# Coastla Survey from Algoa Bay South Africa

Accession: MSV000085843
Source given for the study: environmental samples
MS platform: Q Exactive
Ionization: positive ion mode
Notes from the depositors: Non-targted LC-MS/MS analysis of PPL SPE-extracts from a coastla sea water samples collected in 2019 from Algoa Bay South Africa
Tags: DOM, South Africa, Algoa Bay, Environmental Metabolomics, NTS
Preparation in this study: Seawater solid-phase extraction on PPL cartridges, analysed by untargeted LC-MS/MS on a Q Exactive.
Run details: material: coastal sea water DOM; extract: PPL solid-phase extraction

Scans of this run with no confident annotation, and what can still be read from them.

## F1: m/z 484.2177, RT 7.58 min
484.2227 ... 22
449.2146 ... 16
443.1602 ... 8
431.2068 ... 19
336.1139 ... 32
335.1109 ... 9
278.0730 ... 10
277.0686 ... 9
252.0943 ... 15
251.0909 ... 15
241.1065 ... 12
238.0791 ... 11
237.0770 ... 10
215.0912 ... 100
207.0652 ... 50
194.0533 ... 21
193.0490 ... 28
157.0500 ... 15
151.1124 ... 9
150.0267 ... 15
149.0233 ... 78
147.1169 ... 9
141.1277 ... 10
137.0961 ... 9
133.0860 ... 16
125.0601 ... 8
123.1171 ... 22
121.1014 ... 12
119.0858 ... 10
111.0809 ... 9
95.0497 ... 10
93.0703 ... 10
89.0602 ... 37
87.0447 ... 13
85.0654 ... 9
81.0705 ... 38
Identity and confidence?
Small ions: 157.0500 C7H9O4+, 151.1124 C10H15O+, 149.0233 C8H5O3+, 147.1169 C11H15+, 141.1277 C9H17O+, 137.0961 C9H13O+, 133.0860 C6H13O3+, 125.0601 C7H9O2+, 123.1171 C9H15+, 121.1014 C9H13+, 119.0858 C9H11+, 111.0809 C7H11O+, 95.0497 C6H7O+, 93.0703 C7H9+, 89.0602 C4H9O2+, 87.0447 C4H7O2+, 85.0654 C5H9O+, 81.0705 C6H9+. Often a marker: 149.0233 (phthalate), 133.0860 (polyethylene glycol unit), 89.0602 (polyethylene glycol unit); isomers are possible.

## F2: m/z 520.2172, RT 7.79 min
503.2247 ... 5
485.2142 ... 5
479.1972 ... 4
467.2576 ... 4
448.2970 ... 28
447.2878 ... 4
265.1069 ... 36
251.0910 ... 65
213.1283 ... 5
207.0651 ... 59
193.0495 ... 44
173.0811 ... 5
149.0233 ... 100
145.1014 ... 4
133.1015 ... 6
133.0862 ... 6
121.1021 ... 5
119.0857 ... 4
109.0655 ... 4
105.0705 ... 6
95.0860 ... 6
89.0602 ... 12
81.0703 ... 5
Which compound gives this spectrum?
Best ion formula, uncertain: C26H34NO10+.
Annotated peaks: 265.1069 C14H17O5+ | 213.1283 C15H17O+ | 207.0651 C11H11O4+ | 193.0495 C10H9O4+ | 173.0811 C8H13O4+ | 149.0233 C8H5O3+ | 145.1014 C11H13+ | 133.1015 C10H13+ | 133.0862 C6H13O3+ | 121.1021 C9H13+ | 119.0857 C9H11+ | 109.0655 C7H9O+ | 105.0705 C8H9+ | 95.0860 C7H11+ | 89.0602 C4H9O2+ | 81.0703 C6H9+

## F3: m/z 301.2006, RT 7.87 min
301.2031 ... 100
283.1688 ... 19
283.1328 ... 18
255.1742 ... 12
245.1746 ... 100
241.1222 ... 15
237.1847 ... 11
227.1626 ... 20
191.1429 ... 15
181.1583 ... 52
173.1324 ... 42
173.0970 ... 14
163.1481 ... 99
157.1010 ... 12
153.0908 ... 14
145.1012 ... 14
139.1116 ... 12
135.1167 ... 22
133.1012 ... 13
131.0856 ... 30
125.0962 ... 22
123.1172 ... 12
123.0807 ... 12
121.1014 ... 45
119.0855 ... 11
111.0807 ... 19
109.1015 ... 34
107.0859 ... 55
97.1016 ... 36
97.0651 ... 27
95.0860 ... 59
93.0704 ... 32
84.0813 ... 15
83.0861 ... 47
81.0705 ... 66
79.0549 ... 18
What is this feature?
Neutral losses: CH2O2 + H2O to 237.1847. Small ions: 163.1481 C12H19+, 139.1116 C9H15O+, 135.1167 C10H15+, 125.0962 C8H13O+, 123.1172 C9H15+, 123.0807 C8H11O+, 121.1014 C9H13+, 111.0807 C7H11O+, 109.1015 C8H13+, 107.0859 C8H11+, 97.1016 C7H13+, 97.0651 C6H9O+, 95.0860 C7H11+, 93.0704 C7H9+, 84.0813 C5H10N+, 83.0861 C6H11+, 81.0705 C6H9+, 79.0549 C6H7+. Often a marker: 84.0813 (lysine or pipecolate immonium); isomers are possible.

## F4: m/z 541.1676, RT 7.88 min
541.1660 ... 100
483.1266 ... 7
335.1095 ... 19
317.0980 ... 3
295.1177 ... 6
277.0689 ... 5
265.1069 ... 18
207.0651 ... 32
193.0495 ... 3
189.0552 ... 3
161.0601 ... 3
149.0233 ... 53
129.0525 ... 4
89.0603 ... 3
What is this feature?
Small ions: 149.0233 C8H5O3+, 89.0603 C4H9O2+. Often a marker: 149.0233 (phthalate); isomers are possible.

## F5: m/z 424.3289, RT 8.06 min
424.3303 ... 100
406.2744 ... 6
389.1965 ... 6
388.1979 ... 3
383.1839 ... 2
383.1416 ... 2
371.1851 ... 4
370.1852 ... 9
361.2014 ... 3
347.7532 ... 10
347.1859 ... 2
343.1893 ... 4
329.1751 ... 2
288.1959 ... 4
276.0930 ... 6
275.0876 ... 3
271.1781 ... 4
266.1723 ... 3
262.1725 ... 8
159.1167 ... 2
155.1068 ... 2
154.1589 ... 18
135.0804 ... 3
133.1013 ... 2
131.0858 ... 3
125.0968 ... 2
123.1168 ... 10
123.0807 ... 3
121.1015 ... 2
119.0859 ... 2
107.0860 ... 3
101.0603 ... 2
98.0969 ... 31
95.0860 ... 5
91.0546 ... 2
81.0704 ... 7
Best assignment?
Small ions: 159.1167 C12H15+, 155.1068 C9H15O2+, 154.1589 C10H20N+, 135.0804 C9H11O+, 133.1013 C10H13+, 131.0858 C10H11+, 125.0968 C8H13O+, 123.1168 C9H15+, 123.0807 C8H11O+, 121.1015 C9H13+, 119.0859 C9H11+, 107.0860 C8H11+, 101.0603 C5H9O2+, 98.0969 C6H12N+, 95.0860 C7H11+, 91.0546 C7H7+, 81.0704 C6H9+.

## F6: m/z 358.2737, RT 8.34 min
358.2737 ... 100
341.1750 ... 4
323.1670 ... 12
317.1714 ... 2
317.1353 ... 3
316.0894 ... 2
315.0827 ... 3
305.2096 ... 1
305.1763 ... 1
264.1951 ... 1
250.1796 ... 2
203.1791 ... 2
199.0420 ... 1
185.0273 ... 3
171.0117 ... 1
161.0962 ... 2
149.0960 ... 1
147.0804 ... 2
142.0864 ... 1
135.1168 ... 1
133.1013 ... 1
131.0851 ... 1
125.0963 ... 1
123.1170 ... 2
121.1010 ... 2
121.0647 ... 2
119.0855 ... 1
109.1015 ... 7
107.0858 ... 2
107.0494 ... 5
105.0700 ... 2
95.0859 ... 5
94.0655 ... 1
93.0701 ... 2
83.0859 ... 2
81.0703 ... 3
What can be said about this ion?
Best ion formula, uncertain: C23H36NO2+.
Annotated peaks: 358.2737 C23H36NO2+ (precursor) | 203.1791 C15H23+ | 161.0962 C11H13O+ | 149.0960 C10H13O+ | 147.0804 C10H11O+ | 142.0864 C7H12NO2+ | 135.1168 C10H15+ | 133.1013 C10H13+ | 131.0851 C10H11+ | 125.0963 C8H13O+ | 123.1170 C9H15+ | 121.1010 C9H13+ | 121.0647 C8H9O+ | 119.0855 C9H11+ | 109.1015 C8H13+ | 107.0858 C8H11+ | 107.0494 C7H7O+ | 105.0700 C8H9+ | 95.0859 C7H11+ | 94.0655 C6H8N+ | 93.0701 C7H9+ | 83.0859 C6H11+ | 81.0703 C6H9+

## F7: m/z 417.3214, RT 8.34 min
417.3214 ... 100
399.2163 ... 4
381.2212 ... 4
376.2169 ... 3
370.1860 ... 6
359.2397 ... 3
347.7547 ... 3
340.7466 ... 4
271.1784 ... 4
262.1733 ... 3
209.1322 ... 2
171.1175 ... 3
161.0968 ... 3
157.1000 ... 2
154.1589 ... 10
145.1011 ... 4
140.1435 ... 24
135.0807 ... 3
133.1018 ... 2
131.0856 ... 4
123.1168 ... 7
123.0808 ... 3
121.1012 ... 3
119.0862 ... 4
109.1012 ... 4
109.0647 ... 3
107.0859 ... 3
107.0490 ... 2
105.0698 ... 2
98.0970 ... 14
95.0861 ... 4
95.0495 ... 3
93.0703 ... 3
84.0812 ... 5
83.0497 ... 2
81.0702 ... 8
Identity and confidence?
Small ions: 171.1175 C13H15+, 154.1589 C10H20N+, 145.1011 C11H13+, 140.1435 C9H18N+, 135.0807 C9H11O+, 133.1018 C10H13+, 131.0856 C10H11+, 123.1168 C9H15+, 123.0808 C8H11O+, 121.1012 C9H13+, 119.0862 C9H11+, 109.1012 C8H13+, 109.0647 C7H9O+, 107.0859 C8H11+, 107.0490 C7H7O+, 105.0698 C8H9+, 98.0970 C6H12N+, 95.0861 C7H11+, 95.0495 C6H7O+, 93.0703 C7H9+, 84.0812 C5H10N+, 83.0497 C5H7O+, 81.0702 C6H9+. Often a marker: 84.0812 (lysine or pipecolate immonium); isomers are possible. Formula candidates: C24H41N4O2+, score 0.11.

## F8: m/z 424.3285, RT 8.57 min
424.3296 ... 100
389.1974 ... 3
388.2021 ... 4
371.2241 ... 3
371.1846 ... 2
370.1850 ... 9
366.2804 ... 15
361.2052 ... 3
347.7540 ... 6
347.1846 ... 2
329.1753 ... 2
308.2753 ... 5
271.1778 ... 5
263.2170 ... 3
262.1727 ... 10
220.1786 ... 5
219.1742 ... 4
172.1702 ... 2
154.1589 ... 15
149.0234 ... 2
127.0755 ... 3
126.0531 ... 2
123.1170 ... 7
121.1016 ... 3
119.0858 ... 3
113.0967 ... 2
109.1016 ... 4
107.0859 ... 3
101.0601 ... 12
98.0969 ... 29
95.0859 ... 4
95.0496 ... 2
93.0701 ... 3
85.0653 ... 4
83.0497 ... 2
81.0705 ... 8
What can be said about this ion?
Small ions: 172.1702 C10H22NO+, 154.1589 C10H20N+, 127.0755 C7H11O2+, 123.1170 C9H15+, 121.1016 C9H13+, 119.0858 C9H11+, 113.0967 C7H13O+, 109.1016 C8H13+, 107.0859 C8H11+, 101.0601 C5H9O2+, 98.0969 C6H12N+, 95.0859 C7H11+, 95.0496 C6H7O+, 93.0701 C7H9+, 85.0653 C5H9O+, 83.0497 C5H7O+, 81.0705 C6H9+.

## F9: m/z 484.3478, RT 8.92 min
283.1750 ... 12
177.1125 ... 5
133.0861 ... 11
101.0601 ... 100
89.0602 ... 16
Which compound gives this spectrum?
Likely formula C23H46O9 ([M+NH4]+, ion C23H50NO9+).
Annotated peaks: 283.1750 C12H27O7+ | 177.1125 C8H17O4+ | 133.0861 C6H13O3+ | 101.0601 C5H9O2+ | 89.0602 C4H9O2+

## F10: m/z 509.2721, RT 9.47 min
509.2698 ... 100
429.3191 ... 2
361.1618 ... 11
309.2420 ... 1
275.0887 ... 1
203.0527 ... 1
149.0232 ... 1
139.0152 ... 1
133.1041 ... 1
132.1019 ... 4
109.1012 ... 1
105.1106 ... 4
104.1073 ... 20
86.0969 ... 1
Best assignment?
Small ions: 132.1019 C6H14NO2+, 104.1073 C5H14NO+. Often a marker: 104.1073 (choline); isomers are possible.

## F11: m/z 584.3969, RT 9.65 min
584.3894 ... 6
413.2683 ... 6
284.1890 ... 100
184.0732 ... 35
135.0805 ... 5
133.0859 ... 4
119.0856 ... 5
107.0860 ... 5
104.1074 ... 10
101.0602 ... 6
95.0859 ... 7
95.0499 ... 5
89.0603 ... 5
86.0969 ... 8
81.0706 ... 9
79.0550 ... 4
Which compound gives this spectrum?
Small ions: 119.0856 C9H11+, 104.1074 C5H14NO+, 101.0602 C5H9O2+, 95.0859 C7H11+, 89.0603 C4H9O2+, 86.0969 C5H12N+.

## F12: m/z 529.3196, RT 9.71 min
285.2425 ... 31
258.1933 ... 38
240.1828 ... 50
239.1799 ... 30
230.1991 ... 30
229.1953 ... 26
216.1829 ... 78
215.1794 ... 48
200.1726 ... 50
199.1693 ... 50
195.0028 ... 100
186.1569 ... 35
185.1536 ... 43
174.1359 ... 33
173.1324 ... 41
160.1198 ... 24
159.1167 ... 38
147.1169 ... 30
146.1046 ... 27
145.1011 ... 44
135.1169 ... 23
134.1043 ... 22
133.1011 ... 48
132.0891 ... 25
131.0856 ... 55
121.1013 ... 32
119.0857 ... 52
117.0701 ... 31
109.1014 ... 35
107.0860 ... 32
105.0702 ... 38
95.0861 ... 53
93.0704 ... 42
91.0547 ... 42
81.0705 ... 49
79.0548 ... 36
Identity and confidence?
Small ions: 173.1324 C13H17+, 159.1167 C12H15+, 147.1169 C11H15+, 145.1011 C11H13+, 135.1169 C10H15+, 133.1011 C10H13+, 131.0856 C10H11+, 121.1013 C9H13+, 119.0857 C9H11+, 117.0701 C9H9+, 109.1014 C8H13+, 107.0860 C8H11+, 105.0702 C8H9+, 95.0861 C7H11+, 93.0704 C7H9+, 91.0547 C7H7+, 81.0705 C6H9+, 79.0548 C6H7+. Often a marker: 91.0547 (benzyl or tropylium); isomers are possible.

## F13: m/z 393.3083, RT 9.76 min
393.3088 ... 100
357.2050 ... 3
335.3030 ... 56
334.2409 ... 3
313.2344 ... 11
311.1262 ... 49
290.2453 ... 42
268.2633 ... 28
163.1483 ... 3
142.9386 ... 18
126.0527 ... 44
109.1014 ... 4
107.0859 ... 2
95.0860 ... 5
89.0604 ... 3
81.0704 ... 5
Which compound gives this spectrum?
Tentatively Myristamidopropyl betaine, CCCCCCCCCCCCCC(=O)NCCC[N+](C)(C)CC(=O)[O-] or a related isomer (C21H42N2O3, [M+Na]+). Likely class: Carboxylic acids and derivatives.
Candidates for C21H42N2O3 [M+Na]+, with the chance of each: 0.63 Myristamidopropyl betaine, CCCCCCCCCCCCCC(=O)NCCC[N+](C)(C)CC(=O)[O-] | 0.37 not listed
Annotated peaks: 393.3088 C21H42N2NaO3+ (precursor) | 335.3030 C19H40N2NaO+ (C2H2O2 lost) | 290.2453 C17H33NNaO+ | 268.2633 C17H34NO+ | 163.1483 C12H19+ | 126.0527 C4H9NNaO2+ | 109.1014 C8H13+ | 107.0859 C8H11+ | 95.0860 C7H11+ | 81.0704 C6H9+

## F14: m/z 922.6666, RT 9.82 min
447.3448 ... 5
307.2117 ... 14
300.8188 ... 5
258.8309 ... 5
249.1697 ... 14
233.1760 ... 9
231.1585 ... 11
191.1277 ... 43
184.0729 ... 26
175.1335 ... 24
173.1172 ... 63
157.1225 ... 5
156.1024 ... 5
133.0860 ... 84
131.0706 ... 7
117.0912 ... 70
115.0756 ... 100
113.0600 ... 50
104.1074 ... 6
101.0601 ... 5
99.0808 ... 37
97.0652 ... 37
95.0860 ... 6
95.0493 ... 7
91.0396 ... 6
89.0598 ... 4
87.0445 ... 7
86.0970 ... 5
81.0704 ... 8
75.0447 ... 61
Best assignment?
Best ion formula, uncertain: C45H96NO17+.
Annotated peaks: 307.2117 C15H31O6+ | 249.1697 C12H25O5+ | 233.1760 C12H25O4+ | 191.1277 C9H19O4+ | 184.0729 C9H12O4+• | 175.1335 C9H19O3+ | 173.1172 C9H17O3+ | 157.1225 C9H17O2+ | 156.1024 C8H14NO2+ | 133.0860 C6H13O3+ | 131.0706 C6H11O3+ | 117.0912 C6H13O2+ | 115.0756 C6H11O2+ | 113.0600 C6H9O2+ | 101.0601 C5H9O2+ | 99.0808 C6H11O+ | 97.0652 C6H9O+ | 95.0860 C7H11+ | 95.0493 C6H7O+ | 91.0396 C3H7O3+ | 89.0598 C4H9O2+ | 87.0445 C4H7O2+ | 81.0704 C6H9+ | 75.0447 C3H7O2+

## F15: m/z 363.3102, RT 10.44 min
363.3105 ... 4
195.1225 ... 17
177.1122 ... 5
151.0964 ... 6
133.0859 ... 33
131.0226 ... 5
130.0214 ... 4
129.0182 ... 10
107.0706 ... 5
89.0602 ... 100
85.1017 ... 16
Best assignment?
Tentatively 3,6,9,12-Tetraoxatetracosan-1-ol, CCCCCCCCCCCCOCCOCCOCCOCCO or a related isomer (C20H42O5, [M+H]+). Likely class: Organooxygen compounds.
Candidates for C20H42O5 [M+H]+, with the chance of each: 0.30 3,6,9,12-Tetraoxatetracosan-1-ol, CCCCCCCCCCCCOCCOCCOCCOCCO | 0.03 2-[2-[2-[2-(3-methylundecoxy)ethoxy]ethoxy]ethoxy]ethanol, CCCCCCCCC(C)CCOCCOCCOCCOCCO | 0.67 not listed
Annotated peaks: 363.3105 C20H43O5+ (precursor) | 195.1225 C8H19O5+ | 151.0964 C6H15O4+ | 107.0706 C4H11O3+ | 85.1017 C6H13+

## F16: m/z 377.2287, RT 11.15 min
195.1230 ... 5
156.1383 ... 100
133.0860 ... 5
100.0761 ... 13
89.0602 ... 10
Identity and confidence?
Small ions: 156.1383 C9H18NO+, 100.0761 C5H10NO+, 89.0602 C4H9O2+. Formula candidates: C17H33N2O7+, score 0.28.
